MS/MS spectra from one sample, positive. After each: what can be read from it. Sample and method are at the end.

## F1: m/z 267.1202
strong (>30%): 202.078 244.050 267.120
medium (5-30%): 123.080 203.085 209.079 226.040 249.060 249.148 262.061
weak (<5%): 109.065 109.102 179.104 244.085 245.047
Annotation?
Composition C12H20NaO5+; not identified further. Another ion of the same compound would help confirm this. Observed at 305 s.

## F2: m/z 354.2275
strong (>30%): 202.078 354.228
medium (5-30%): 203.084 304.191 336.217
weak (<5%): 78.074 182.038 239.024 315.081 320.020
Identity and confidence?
Mass differences fit H2O to 336.217. Ranked ion formulas (unconfirmed): C19H32NO5+, score 0.24. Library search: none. Observed at 305 s.

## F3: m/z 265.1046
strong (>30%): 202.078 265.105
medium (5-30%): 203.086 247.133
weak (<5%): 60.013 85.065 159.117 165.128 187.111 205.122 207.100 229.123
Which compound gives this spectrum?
Composition C12H18NaO5+; not identified further. Another ion of the same compound would help confirm this. Observed at 315 s.

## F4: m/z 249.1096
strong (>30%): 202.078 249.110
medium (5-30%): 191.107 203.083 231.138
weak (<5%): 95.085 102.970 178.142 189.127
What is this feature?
Composition C12H18NaO4+; not identified further. Another ion of the same compound would help confirm this. Observed at 316 s.

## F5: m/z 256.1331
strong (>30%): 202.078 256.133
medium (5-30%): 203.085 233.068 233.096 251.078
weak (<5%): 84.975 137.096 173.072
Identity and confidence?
Best ion formula, uncertain: C16H18NO2+. Observed at 304 s.

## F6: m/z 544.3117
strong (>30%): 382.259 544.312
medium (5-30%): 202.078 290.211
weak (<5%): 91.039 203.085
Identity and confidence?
Best ion formula, uncertain: C27H46NO10+. Observed at 309 s.
Annotated peaks: 544.312 = precursor | 382.259 = C21H36NO5+ | 290.211 = C18H28NO2+

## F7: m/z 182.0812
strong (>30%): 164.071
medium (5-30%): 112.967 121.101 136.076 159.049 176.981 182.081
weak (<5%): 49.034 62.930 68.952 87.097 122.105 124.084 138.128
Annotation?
Tentatively CCNc1c(O)cccc1C(=O)O (C9H11NO3, [M+H]+). This scan alone may not settle the call. Observed at 315 s.
Annotated peaks: 182.081 = precursor | 164.071 = C9H10NO2+ (H2O lost) | 136.076 = C8H10NO+ (CH2O2 lost)
Ranked candidates for C9H11NO3 [M+H]+: CCNc1c(O)cccc1C(=O)O 0.53 | not listed 0.47

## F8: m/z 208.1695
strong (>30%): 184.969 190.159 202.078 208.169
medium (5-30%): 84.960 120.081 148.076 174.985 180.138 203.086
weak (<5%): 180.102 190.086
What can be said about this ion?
Ion C13H22NO+, likely [M+H]+ of C13H21NO; structure open. Observed at 315 s.

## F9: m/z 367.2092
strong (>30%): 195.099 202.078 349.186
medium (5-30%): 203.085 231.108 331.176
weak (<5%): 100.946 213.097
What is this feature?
Composition C18H32NaO6+; not identified further. Observed at 306 s.

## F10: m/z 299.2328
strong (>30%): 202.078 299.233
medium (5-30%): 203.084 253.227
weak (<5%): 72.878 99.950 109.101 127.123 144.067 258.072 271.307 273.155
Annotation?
Mass differences fit CH2O2 to 253.227. Low-mass fragments fit 127.123 C7H15N2+, 109.101 C8H13+. Formula: undetermined. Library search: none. Observed at 317 s.

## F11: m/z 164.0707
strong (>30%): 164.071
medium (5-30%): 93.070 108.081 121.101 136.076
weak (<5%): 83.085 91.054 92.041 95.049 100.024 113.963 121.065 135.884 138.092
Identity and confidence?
Ion C9H10NO2+, likely [M+H]+ of C9H9NO2; structure open. Observed at 314 s.
Annotated peaks: 164.071 = precursor | 136.076 = C8H10NO+ (CO lost) | 121.065 = C8H9O+ (HNCO lost) | 108.081 = C7H10N+ (C2O2 lost) | 95.049 = C6H7O+ (C3H3NO lost) | 93.070 = C7H9+ (C2HNO2 lost) | 91.054 = C7H7+ (C2H3NO2 lost)

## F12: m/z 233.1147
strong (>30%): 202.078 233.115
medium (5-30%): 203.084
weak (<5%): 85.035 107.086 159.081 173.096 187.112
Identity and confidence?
Composition C12H18NaO3+; not identified further. Another ion of the same compound would help confirm this. Observed at 311 s.

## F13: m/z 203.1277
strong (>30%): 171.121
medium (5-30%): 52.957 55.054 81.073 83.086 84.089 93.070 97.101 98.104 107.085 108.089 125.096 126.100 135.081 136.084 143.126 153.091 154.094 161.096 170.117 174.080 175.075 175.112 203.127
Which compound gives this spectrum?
Ion C10H19O4+, likely [M+H]+ of C10H18O4; structure open. Observed at 312 s.

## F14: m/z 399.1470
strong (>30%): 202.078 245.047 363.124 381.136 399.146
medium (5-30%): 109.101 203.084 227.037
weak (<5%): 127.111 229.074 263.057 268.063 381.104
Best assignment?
Ion C22H24ClN2O3+, likely [M+H]+ of C22H23ClN2O3; structure open. Observed at 306 s.
Annotated peaks: 399.146 = precursor | 381.136 = C22H22ClN2O2+ (H2O lost) | 263.057 = C13H12ClN2O2+ | 245.047 = C13H10ClN2O+ | 229.074 = C10H14ClN2O2+ | 227.037 = C13H8ClN2+ | 109.101 = C8H13+
Ranked candidates for C22H23ClN2O3 [M+H]+: COc1ccc(-n2nc(C3(O)CCC(O)CC3)cc2-c2ccc(Cl)cc2)cc1 0.04 | COc1ccc(-c2cc(C3(O)CCC(O)CC3)nn2-c2ccc(Cl)cc2)cc1 0.03 | OCc1ccc(-c2cc(C3(O)CCC(O)CC3)nn2-c2ccc(Cl)cc2)cc1 0.03 | OCc1ccc(-n2nc(C3(O)CCC(O)CC3)cc2-c2ccc(Cl)cc2)cc1 0.03 | not listed 0.87

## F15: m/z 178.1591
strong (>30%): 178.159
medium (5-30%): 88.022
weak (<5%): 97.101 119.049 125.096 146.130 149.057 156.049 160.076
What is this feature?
Low-mass fragments fit 97.101 C7H13+. Formula: undetermined. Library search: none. Observed at 316 s.

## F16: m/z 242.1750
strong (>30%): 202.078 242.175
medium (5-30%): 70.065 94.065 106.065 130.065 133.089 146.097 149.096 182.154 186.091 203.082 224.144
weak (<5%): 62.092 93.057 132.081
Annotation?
Composition C13H24NO3+; not identified further. Another ion of the same compound would help confirm this. Observed at 316 s.

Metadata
Listed for the study as a whole: Synechococcus, environmental samples
Acquired on: Orbitrap Exploris 480
Material: algal extract only
Method: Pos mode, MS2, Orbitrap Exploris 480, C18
Title: DOM Interlab Ring Trial LCMS - Lab 26
